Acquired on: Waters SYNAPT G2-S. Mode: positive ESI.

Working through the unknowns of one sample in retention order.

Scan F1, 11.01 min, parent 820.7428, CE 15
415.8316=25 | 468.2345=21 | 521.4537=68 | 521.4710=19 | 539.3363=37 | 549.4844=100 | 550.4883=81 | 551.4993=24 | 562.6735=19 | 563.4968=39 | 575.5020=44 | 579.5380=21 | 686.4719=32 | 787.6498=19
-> Ion formula probably C51H98NO6+. The spectrum may be mixed.

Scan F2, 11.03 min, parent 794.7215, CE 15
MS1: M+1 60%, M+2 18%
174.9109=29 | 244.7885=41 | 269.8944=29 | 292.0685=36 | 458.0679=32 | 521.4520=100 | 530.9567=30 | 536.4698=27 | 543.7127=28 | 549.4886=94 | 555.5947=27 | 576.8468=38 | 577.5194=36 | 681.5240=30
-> Ion formula probably C49H96NO6+. Much of the strong signal is not assigned to this ion.

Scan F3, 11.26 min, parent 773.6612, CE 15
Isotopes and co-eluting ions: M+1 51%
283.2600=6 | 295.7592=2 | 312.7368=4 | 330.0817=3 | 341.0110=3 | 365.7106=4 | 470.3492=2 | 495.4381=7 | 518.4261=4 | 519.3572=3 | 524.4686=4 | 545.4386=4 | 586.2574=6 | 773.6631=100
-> Ion formula probably C47H90NaO6+. This ion alone may not settle the call.
